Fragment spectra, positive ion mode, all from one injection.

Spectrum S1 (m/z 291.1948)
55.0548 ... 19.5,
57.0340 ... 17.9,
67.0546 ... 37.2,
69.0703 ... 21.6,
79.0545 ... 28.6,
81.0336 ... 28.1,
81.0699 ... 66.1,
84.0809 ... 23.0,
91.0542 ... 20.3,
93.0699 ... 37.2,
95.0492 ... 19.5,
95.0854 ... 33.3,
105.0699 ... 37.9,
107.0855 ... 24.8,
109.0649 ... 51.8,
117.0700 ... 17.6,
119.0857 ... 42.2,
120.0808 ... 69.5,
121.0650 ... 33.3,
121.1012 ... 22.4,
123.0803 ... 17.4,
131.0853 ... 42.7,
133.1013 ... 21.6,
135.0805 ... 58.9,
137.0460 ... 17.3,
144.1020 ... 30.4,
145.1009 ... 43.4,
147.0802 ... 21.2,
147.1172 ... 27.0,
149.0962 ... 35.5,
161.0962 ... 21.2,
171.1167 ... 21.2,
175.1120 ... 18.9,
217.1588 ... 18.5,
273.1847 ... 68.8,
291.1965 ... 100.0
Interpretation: Mass differences fit H2O to 273.1847. By mass alone: 171.1167 C13H15+, 149.0962 C10H13O+, 147.1172 C11H15+, 145.1009 C11H13+, 135.0805 C9H11O+, 133.1013 C10H13+, 131.0853 C10H11+, 121.1012 C9H13+, 121.0650 C8H9O+, 119.0857 C9H11+, 117.0700 C9H9+, 109.0649 C7H9O+, 107.0855 C8H11+, 105.0699 C8H9+, 95.0854 C7H11+, 95.0492 C6H7O+, 93.0699 C7H9+, 91.0542 C7H7+, 84.0809 C5H10N+, 81.0699 C6H9+, 81.0336 C5H5O+, 79.0545 C6H7+, 69.0703 C5H9+, 67.0546 C5H7+, 57.0340 C3H5O+, 55.0548 C4H7+. No confident formula. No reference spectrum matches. Retention 210 s.

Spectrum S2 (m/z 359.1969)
69.0703 ... 5.7 = C5H9+,
70.0654 ... 10.4 = C4H8N+,
72.0811 ... 41.0 = C4H10N+,
81.0702 ... 15.9 = C6H9+,
84.0808 ... 16.6 = C5H10N+,
86.0965 ... 100.0 = C5H12N+,
93.0698 ... 10.6 = C7H9+,
95.0489 ... 4.2 = C6H7O+,
95.0856 ... 15.6 = C7H11+,
105.0700 ... 4.3 = C8H9+,
107.0856 ... 5.6 = C8H11+,
109.0646 ... 4.7 = C7H9O+,
109.1008 ... 13.5 = C8H13+,
116.0705 ... 4.9 = C5H10NO2+,
119.0856 ... 5.1 = C9H11+,
120.0809 ... 4.9 = C8H10N+,
121.1008 ... 10.6 = C9H13+,
133.1007 ... 4.9 = C10H13+,
145.1016 ... 4.7 = C11H13+,
146.1176 ... 22.3 = C7H16NO2+,
171.1168 ... 4.3 = C13H15+,
185.1650 ... 45.0 = C10H21N2O+,
186.1685 ... 5.3,
213.1600 ... 17.0 = C11H21N2O2+,
216.1026 ... 4.5 = C13H14NO2+,
254.0865 ... 5.2,
275.1642 ... 4.6 = C17H23O3+ (C3H4N2O lost),
276.1665 ... 4.9,
286.1790 ... 4.7 = C18H24NO2+ (C2H3NO2 lost),
296.1635 ... 4.5 = C19H22NO2+ (CH5NO2 lost),
298.1801 ... 4.8 = C19H24NO2+ (CH3NO2 lost),
315.2076 ... 4.6 = C19H27N2O2+ (CO2 lost),
324.1596 ... 20.5 = C20H22NO3+ (H2O + NH3 lost),
342.1700 ... 70.0 = C20H24NO4+ (NH3 lost),
343.1725 ... 11.8,
359.1924 ... 17.6 = C20H27N2O4+ (precursor)
Interpretation: Tentative composition C20H27N2O4+. This scan alone may not settle the call. (p = 0.90). Retention 216 s.
Chance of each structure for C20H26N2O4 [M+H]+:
O=C(O)CCCCCCCC1NC(C(=O)O)Cc2c1[nH]c1ccccc21 (in silico), p=0.14
none of these, p=0.86

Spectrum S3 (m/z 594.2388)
70.0654 ... 33.3 = C4H8N+,
72.0809 ... 13.9 = C4H10N+,
86.0964 ... 51.8 = C5H12N+,
95.0852 ... 9.8 = C7H11+,
107.0854 ... 10.6 = C8H11+,
119.0856 ... 9.0 = C9H11+,
120.0807 ... 17.6 = C8H10N+,
123.0803 ... 5.4 = C8H11O+,
126.0219 ... 100.0 = C2H8NO3S+,
133.1010 ... 13.7 = C10H13+,
136.0754 ... 5.4 = C8H10NO+,
183.1150 ... 5.0,
185.1313 ... 12.1,
199.1480 ... 10.7 = C15H19+,
208.0647 ... 22.0 = C7H14NO4S+,
211.1477 ... 13.0 = C16H19+,
213.1629 ... 5.6 = C16H21+,
225.1640 ... 14.9 = C17H21+,
227.1425 ... 11.3 = C16H19O+,
229.1588 ... 19.3 = C16H21O+,
243.1371 ... 10.0 = C16H19O2+,
243.1751 ... 20.3 = C17H23O+,
307.2421 ... 23.0 = C23H31+,
311.1381 ... 9.8,
311.2000 ... 5.0 = C21H27O2+,
317.2250 ... 16.0 = C24H29+,
335.2361 ... 63.4 = C24H31O+,
336.2386 ... 4.7,
353.2477 ... 70.0 = C24H33O2+,
354.2505 ... 12.4,
436.2235 ... 10.2,
437.2261 ... 5.3,
460.2505 ... 18.7 = C23H40O7S+•,
478.2619 ... 93.3 = C22H40NO10+,
479.2657 ... 19.6,
496.2715 ... 25.3 = C26H42NO6S+ (H2O4S lost)
Interpretation: C26H44NO10S2+; most likely C26H43NO10S2 as [M+H]+. No structure assigned. Likely class: Steroids and steroid derivatives. (p = 0.88). Retention 219 s.
Chance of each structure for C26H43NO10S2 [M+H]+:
CC(CCC(=O)NCCS(=O)(=O)O)C1CCC2C3C(OS(=O)(=O)O)CC4CC(=O)CCC4(C)C3CC(O)C12C (in silico), p=0.08
CC(CCC(=O)NCCS(=O)(=O)O)C1CCC2C3C(O)C=C4CC(OS(=O)(=O)O)CCC4(C)C3CC(O)C12C, p=0.07
CC(CCC(=O)NCCS(=O)(=O)O)C1CCC2C3C(O)CC4CC(=O)CCC4(C)C3CC(OS(=O)(=O)O)C12C (in silico), p=0.06
none of these, p=0.79

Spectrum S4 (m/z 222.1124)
56.9652 ... 4.1,
58.0656 ... 16.9 = C3H8N+,
63.9160 ... 3.4,
67.0546 ... 6.2 = C5H7+,
69.0704 ... 4.1 = C5H9+,
81.0699 ... 7.7 = C6H9+,
82.0652 ... 47.1 = C5H8N+,
84.0808 ... 5.1 = C5H10N+,
85.0653 ... 3.8,
91.0541 ... 6.2 = C7H7+,
94.0652 ... 29.0 = C6H8N+,
95.0492 ... 7.8 = C6H7O+,
95.0858 ... 4.1 = C7H11+,
105.0698 ... 4.2 = C8H9+,
107.0856 ... 6.0 = C8H11+,
110.0601 ... 52.4 = C6H8NO+,
111.9684 ... 4.9,
113.0598 ... 13.3 = C6H9O2+,
119.0493 ... 18.6 = C8H7O+,
121.1013 ... 5.5 = C9H13+,
135.0441 ... 5.3 = C8H7O2+ (C4H9NO lost),
138.0549 ... 100.0 = C7H8NO2+ (C5H8O lost),
147.1171 ... 3.7,
148.1121 ... 41.2 = C10H14N+ (C2H2O3 lost),
157.9738 ... 3.5,
161.1323 ... 5.1,
162.0549 ... 6.9 = C9H8NO2+ (C3H8O lost),
163.0386 ... 4.6 = C9H7O3+ (C3H9N lost),
166.0493 ... 3.9,
174.9852 ... 5.1,
176.9799 ... 13.5,
178.1227 ... 7.5 = C11H16NO+ (CO2 lost),
194.1174 ... 83.9 = C11H16NO2+ (CO lost),
199.9965 ... 12.3,
203.1427 ... 4.7,
222.1126 ... 38.7 = C12H16NO3+ (precursor)
Interpretation: C12H16NO3+; most likely C12H15NO3 as [M+H]+. No structure assigned. (p = 0.77). Retention 214 s.
Chance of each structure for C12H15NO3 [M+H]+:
CCC(C)C1C(=O)OCc2ccc(C=O)n21, p=0.42
Cc1ccc(C=O)n1C1C(=O)OC(C)C1C (in silico), p=0.03
none of these, p=0.55

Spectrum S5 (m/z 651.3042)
70.0654 ... 27.0 = C4H8N+,
72.0811 ... 16.5 = C4H10N+,
74.0603 ... 3.4,
84.0808 ... 5.5 = C5H10N+,
86.0965 ... 40.8 = C5H12N+,
87.0998 ... 4.3,
89.0598 ... 5.1,
110.0713 ... 5.3 = C5H8N3+,
116.0706 ... 9.7 = C5H10NO2+,
120.0803 ... 11.2 = C8H10N+,
122.0604 ... 4.3 = C7H8NO+,
136.0757 ... 5.7 = C8H10NO+,
140.0708 ... 16.8 = C7H10NO2+,
148.0758 ... 10.4 = C9H10NO+,
159.0921 ... 4.4 = C10H11N2+,
164.0713 ... 3.4,
174.0551 ... 5.1 = C10H8NO2+,
192.0649 ... 3.3,
204.0655 ... 10.8 = C11H10NO3+,
206.0813 ... 4.9 = C11H12NO3+,
217.0714 ... 37.8,
287.1385 ... 14.1 = C16H19N2O3+,
289.1539 ... 4.9 = C16H21N2O3+,
313.1173 ... 13.0 = C17H17N2O4+,
314.1191 ... 3.6,
327.1347 ... 19.6 = C18H19N2O4+,
333.0634 ... 19.2,
339.1382 ... 3.4,
340.1534 ... 14.1 = C20H22NO4+,
341.1477 ... 100.0 = C19H21N2O4+,
341.1893 ... 5.2 = C25H25O+,
342.1523 ... 16.6,
353.1150 ... 16.8,
354.1169 ... 3.5,
369.1472 ... 3.9,
482.2296 ... 23.7 = C26H32N3O6+
Interpretation: Tentative composition C34H43N4O9+. This scan alone may not settle the call. (p = 0.65). Retention 217 s.

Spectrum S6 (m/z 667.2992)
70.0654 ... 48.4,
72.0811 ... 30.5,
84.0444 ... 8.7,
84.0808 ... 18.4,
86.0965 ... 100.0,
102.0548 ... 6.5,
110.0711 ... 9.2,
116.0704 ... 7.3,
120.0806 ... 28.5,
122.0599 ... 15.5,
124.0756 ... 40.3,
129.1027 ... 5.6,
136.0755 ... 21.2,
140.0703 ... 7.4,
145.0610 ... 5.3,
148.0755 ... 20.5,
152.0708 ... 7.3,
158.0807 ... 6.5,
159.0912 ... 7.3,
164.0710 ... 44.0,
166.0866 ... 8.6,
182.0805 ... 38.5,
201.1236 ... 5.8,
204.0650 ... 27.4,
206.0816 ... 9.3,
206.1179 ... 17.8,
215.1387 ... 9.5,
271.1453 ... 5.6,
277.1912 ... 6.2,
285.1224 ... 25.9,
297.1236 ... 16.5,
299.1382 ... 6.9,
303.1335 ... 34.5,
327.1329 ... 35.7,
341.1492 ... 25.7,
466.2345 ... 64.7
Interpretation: By mass alone: 159.0912 C10H11N2+, 152.0708 C8H10NO2+, 129.1027 C6H13N2O+, 124.0756 C7H10NO+, 120.0806 C8H10N+, 116.0704 C5H10NO2+, 110.0711 C5H8N3+, 102.0548 C4H8NO2+, 86.0965 C5H12N+, 84.0808 C5H10N+, 84.0444 C4H6NO+, 72.0811 C4H10N+, 70.0654 C4H8N+. No confident formula. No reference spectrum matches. Retention 211 s.

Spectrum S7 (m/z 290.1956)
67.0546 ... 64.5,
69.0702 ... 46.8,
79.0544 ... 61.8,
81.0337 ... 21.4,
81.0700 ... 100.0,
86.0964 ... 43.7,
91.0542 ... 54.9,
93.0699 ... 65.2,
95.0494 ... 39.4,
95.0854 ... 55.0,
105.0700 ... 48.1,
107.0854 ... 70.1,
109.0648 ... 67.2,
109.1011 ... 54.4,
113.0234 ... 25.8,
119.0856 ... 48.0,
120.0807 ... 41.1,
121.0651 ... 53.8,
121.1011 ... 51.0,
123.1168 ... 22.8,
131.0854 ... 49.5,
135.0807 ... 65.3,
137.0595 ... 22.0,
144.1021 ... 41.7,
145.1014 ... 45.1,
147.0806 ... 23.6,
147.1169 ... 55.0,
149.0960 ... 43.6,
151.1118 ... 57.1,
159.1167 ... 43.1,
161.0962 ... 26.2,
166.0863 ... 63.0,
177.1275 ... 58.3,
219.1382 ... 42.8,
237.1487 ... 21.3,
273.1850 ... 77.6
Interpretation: By mass alone: 147.1169 C11H15+, 145.1014 C11H13+, 144.1021 C7H14NO2+, 123.1168 C9H15+, 120.0807 C8H10N+, 119.0856 C9H11+, 109.1011 C8H13+, 105.0700 C8H9+, 95.0854 C7H11+, 93.0699 C7H9+, 91.0542 C7H7+, 86.0964 C5H12N+, 81.0700 C6H9+, 81.0337 C5H5O+, 79.0544 C6H7+, 69.0702 C5H9+, 67.0546 C5H7+. No confident formula. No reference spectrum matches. Retention 213 s.

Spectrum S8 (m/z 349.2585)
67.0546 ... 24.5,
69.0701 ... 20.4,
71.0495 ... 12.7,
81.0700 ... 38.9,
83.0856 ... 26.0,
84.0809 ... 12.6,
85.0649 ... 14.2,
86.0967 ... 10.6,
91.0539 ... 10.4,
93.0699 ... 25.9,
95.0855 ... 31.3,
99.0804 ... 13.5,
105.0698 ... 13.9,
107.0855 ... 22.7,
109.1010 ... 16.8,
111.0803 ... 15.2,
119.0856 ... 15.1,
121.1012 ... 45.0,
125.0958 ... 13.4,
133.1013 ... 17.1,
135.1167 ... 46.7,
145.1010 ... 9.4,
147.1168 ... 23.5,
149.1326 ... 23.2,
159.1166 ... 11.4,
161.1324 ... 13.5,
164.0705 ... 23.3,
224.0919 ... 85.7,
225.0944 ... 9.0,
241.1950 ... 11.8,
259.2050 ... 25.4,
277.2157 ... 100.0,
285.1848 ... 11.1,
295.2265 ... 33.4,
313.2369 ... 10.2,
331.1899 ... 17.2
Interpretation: Mass differences fit 2 H2O to 313.2369, 3 H2O to 295.2265. By mass alone: 149.1326 C11H17+, 147.1168 C11H15+, 145.1010 C11H13+, 135.1167 C10H15+, 133.1013 C10H13+, 121.1012 C9H13+, 119.0856 C9H11+, 109.1010 C8H13+, 107.0855 C8H11+, 105.0698 C8H9+, 99.0804 C6H11O+, 95.0855 C7H11+, 93.0699 C7H9+, 91.0539 C7H7+, 86.0967 C5H12N+, 85.0649 C5H9O+, 84.0809 C5H10N+, 83.0856 C6H11+, 81.0700 C6H9+, 71.0495 C4H7O+, 69.0701 C5H9+, 67.0546 C5H7+. No confident formula. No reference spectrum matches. Retention 211 s.

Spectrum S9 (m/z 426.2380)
86.0964 ... 35.2 = C5H12N+,
120.0807 ... 100.0 = C8H10N+,
121.0841 ... 3.5,
166.0862 ... 3.9,
233.1646 ... 31.3 = C14H21N2O+,
261.1593 ... 7.3 = C15H21N2O2+,
267.1486 ... 8.8 = C17H19N2O+,
279.1696 ... 5.4 = C15H23N2O3+
Interpretation: Tentatively Leu-Phe-Phe, CC(C)CC(N)C(=O)NC(Cc1ccccc1)C(=O)NC(Cc1ccccc1)C(=O)O or a related isomer (C24H31N3O4, [M+H]+). (p = 0.53). Retention 219 s.
Chance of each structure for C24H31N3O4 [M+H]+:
Phe-Leu-Phe, CC(C)CC(NC(=O)C(N)Cc1ccccc1)C(=O)NC(Cc1ccccc1)C(=O)O, p=0.25
Leu-Phe-Phe, CC(C)CC(N)C(=O)NC(Cc1ccccc1)C(=O)NC(Cc1ccccc1)C(=O)O, p=0.14
Phe-Phe-Leu, CC(C)CC(NC(=O)C(Cc1ccccc1)NC(=O)C(N)Cc1ccccc1)C(=O)O, p=0.04
Phe-Ile-Phe, CCC(C)C(NC(=O)C(N)Cc1ccccc1)C(=O)NC(Cc1ccccc1)C(=O)O, p=0.03
none of these, p=0.54

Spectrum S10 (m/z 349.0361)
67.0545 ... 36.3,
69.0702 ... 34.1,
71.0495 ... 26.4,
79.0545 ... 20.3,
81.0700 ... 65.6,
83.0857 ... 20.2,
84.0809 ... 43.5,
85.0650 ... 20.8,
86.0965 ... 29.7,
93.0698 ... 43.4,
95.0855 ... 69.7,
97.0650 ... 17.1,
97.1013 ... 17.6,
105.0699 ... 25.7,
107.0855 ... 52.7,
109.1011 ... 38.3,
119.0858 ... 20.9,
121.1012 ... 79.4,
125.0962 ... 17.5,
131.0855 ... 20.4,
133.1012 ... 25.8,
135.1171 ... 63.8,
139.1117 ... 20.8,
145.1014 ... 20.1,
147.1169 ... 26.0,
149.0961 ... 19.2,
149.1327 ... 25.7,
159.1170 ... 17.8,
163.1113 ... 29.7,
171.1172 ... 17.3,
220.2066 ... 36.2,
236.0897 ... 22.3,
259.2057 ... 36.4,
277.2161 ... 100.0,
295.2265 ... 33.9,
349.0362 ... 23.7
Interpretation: By mass alone: 147.1169 C11H15+, 145.1014 C11H13+, 139.1117 C9H15O+, 135.1171 C10H15+, 133.1012 C10H13+, 131.0855 C10H11+, 125.0962 C8H13O+, 121.1012 C9H13+, 119.0858 C9H11+, 109.1011 C8H13+, 107.0855 C8H11+, 105.0699 C8H9+, 97.1013 C7H13+, 97.0650 C6H9O+, 95.0855 C7H11+, 93.0698 C7H9+, 86.0965 C5H12N+, 85.0650 C5H9O+, 84.0809 C5H10N+, 83.0857 C6H11+, 81.0700 C6H9+, 79.0545 C6H7+, 71.0495 C4H7O+, 69.0702 C5H9+, 67.0545 C5H7+. No confident formula. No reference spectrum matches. Retention 218 s.

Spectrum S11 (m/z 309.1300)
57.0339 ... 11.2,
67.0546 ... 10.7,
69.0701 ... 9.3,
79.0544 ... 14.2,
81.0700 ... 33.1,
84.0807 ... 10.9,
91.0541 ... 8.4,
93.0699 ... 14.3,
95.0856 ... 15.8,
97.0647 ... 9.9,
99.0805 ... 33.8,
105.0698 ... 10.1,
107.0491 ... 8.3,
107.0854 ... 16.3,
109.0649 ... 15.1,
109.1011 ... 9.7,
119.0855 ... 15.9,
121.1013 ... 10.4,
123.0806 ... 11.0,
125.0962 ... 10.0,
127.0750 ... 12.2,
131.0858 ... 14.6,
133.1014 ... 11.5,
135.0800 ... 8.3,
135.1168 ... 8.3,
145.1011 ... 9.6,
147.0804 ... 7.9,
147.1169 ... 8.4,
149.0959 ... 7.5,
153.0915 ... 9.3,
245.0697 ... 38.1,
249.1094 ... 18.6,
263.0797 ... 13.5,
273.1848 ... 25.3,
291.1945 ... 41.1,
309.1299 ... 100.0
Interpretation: Mass differences fit C2H4O2 to 249.1094. By mass alone: 153.0915 C9H13O2+, 147.1169 C11H15+, 145.1011 C11H13+, 135.1168 C10H15+, 133.1014 C10H13+, 131.0858 C10H11+, 125.0962 C8H13O+, 123.0806 C8H11O+, 121.1013 C9H13+, 119.0855 C9H11+, 109.1011 C8H13+, 109.0649 C7H9O+, 107.0854 C8H11+, 105.0698 C8H9+, 99.0805 C6H11O+, 97.0647 C6H9O+, 95.0856 C7H11+, 93.0699 C7H9+, 91.0541 C7H7+, 84.0807 C5H10N+, 81.0700 C6H9+, 79.0544 C6H7+, 69.0701 C5H9+, 67.0546 C5H7+, 57.0339 C3H5O+. No confident formula. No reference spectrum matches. Retention 215 s.

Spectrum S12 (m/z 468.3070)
86.0965 ... 5.1 = C5H12N+,
95.0604 ... 4.2 = C5H7N2+,
110.0713 ... 74.1 = C5H8N3+,
120.0809 ... 3.1,
156.0768 ... 100.0 = C6H10N3O2+,
157.0806 ... 3.5,
343.1656 ... 3.6,
344.1733 ... 18.5,
468.3069 ... 42.5 = C24H42N3O6+ (precursor)
Interpretation: C24H42N3O6+; most likely C24H41N3O6 as [M+H]+. No structure assigned. This scan alone may not settle the call. (p = 0.76). Retention 215 s.

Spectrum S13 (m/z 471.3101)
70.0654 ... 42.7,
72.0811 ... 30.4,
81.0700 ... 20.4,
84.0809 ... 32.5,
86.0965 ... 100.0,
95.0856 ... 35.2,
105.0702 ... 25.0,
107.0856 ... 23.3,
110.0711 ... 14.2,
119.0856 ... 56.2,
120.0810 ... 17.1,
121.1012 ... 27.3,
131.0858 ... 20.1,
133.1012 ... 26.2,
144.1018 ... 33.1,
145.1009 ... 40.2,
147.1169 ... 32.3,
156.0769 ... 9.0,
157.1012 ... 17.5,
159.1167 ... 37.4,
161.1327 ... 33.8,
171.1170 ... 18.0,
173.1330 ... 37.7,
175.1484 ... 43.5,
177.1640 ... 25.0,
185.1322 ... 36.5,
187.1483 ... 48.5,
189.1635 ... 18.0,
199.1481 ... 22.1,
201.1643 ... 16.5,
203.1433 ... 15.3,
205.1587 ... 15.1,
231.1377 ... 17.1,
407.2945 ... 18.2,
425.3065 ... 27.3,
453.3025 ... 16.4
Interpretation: Mass differences fit CH2O2 to 425.3065, CH2O2 + H2O to 407.2945. By mass alone: 173.1330 C13H17+, 171.1170 C13H15+, 161.1327 C12H17+, 159.1167 C12H15+, 157.1012 C12H13+, 147.1169 C11H15+, 145.1009 C11H13+, 144.1018 C7H14NO2+, 133.1012 C10H13+, 131.0858 C10H11+, 121.1012 C9H13+, 120.0810 C8H10N+, 119.0856 C9H11+, 110.0711 C5H8N3+, 107.0856 C8H11+, 105.0702 C8H9+, 95.0856 C7H11+, 86.0965 C5H12N+, 84.0809 C5H10N+, 81.0700 C6H9+, 72.0811 C4H10N+, 70.0654 C4H8N+. No confident formula. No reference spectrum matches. Retention 213 s.

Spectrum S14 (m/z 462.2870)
56.0500 ... 17.2 = C3H6N+,
70.0654 ... 39.6 = C4H8N+,
72.0811 ... 14.1 = C4H10N+,
81.0699 ... 13.5 = C6H9+,
84.0808 ... 24.5 = C5H10N+,
86.0965 ... 71.9 = C5H12N+,
95.0854 ... 11.8 = C7H11+,
102.0550 ... 8.0 = C4H8NO2+,
104.0529 ... 53.4 = C4H10NS+,
105.0699 ... 14.4 = C8H9+,
107.0856 ... 5.7 = C8H11+,
110.0716 ... 5.3,
116.0704 ... 7.6 = C5H10NO2+,
119.0854 ... 5.9 = C9H11+,
120.0807 ... 27.3 = C8H10N+,
126.0218 ... 50.8 = C2H8NO3S+,
131.0859 ... 5.7 = C10H11+,
133.0318 ... 39.7 = C5H9O2S+,
147.1177 ... 6.4 = C11H15+,
150.0584 ... 100.0 = C5H12NO2S+,
152.0475 ... 23.3 = C8H8O3+•,
157.1010 ... 5.6 = C12H13+,
159.1167 ... 23.0 = C12H15+,
161.1329 ... 15.8 = C12H17+,
175.1487 ... 6.0 = C13H19+,
185.1315 ... 14.8 = C14H17+,
199.1477 ... 14.0 = C15H19+,
208.0646 ... 16.4 = C7H14NO4S+,
209.1336 ... 7.1,
213.1632 ... 5.2 = C16H21+,
217.1376 ... 7.0,
219.1131 ... 15.6,
227.1785 ... 5.4 = C17H23+,
319.2412 ... 12.8,
337.2542 ... 23.0 = C21H37OS+,
417.0162 ... 6.2
Interpretation: Tentative composition C23H44NO6S+. This scan alone may not settle the call. (p = 0.69). Retention 217 s.

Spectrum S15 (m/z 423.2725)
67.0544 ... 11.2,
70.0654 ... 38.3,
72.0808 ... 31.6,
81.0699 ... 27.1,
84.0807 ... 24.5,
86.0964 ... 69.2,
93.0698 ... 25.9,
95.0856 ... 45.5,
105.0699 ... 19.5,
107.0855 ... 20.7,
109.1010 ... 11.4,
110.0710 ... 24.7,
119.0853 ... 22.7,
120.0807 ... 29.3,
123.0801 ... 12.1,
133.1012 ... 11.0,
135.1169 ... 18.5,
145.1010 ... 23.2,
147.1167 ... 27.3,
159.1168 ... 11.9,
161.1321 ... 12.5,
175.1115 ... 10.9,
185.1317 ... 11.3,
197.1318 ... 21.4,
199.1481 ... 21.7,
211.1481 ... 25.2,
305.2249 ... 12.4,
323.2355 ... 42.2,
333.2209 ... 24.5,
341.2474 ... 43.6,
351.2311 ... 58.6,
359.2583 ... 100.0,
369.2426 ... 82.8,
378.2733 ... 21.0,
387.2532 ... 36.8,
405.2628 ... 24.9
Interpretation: Mass differences fit H2O to 405.2628, 2 H2O to 387.2532, 3 H2O to 369.2426, CH2O2 + H2O to 359.2583. By mass alone: 161.1321 C12H17+, 159.1168 C12H15+, 147.1167 C11H15+, 145.1010 C11H13+, 135.1169 C10H15+, 133.1012 C10H13+, 120.0807 C8H10N+, 119.0853 C9H11+, 110.0710 C5H8N3+, 109.1010 C8H13+, 107.0855 C8H11+, 105.0699 C8H9+, 95.0856 C7H11+, 93.0698 C7H9+, 86.0964 C5H12N+, 84.0807 C5H10N+, 81.0699 C6H9+, 72.0808 C4H10N+, 70.0654 C4H8N+, 67.0544 C5H7+. No confident formula. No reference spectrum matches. Retention 219 s.

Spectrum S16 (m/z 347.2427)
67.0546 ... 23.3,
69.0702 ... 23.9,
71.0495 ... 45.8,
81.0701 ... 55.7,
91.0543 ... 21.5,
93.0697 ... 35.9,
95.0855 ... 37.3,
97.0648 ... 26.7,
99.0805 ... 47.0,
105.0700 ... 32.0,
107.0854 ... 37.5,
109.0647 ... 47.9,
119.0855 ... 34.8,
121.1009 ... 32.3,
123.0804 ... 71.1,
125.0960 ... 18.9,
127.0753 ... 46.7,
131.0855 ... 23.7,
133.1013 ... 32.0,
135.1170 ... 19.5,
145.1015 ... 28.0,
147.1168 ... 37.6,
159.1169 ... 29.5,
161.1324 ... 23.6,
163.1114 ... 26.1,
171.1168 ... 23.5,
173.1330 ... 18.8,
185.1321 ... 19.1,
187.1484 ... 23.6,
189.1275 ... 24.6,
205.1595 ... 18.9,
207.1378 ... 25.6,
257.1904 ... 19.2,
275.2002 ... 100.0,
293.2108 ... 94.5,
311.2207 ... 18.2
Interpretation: Mass differences fit 2 H2O to 311.2207, 3 H2O to 293.2108. By mass alone: 173.1330 C13H17+, 147.1168 C11H15+, 145.1015 C11H13+, 135.1170 C10H15+, 133.1013 C10H13+, 131.0855 C10H11+, 127.0753 C7H11O2+, 125.0960 C8H13O+, 123.0804 C8H11O+, 121.1009 C9H13+, 119.0855 C9H11+, 109.0647 C7H9O+, 107.0854 C8H11+, 105.0700 C8H9+, 99.0805 C6H11O+, 97.0648 C6H9O+, 95.0855 C7H11+, 93.0697 C7H9+, 91.0543 C7H7+, 81.0701 C6H9+, 71.0495 C4H7O+, 69.0702 C5H9+, 67.0546 C5H7+. No confident formula. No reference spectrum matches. Retention 217 s.

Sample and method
Organism or sample type: Mus musculus
MS platform: Q Exactive
Study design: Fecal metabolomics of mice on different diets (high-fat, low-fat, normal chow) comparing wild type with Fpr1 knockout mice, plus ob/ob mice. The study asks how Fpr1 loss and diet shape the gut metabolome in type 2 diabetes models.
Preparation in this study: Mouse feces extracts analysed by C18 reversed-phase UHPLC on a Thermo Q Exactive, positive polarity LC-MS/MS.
Material: feces
Medium: normal chow diet
Genotype: wild type
Study: SEED - Fpr1
Accession: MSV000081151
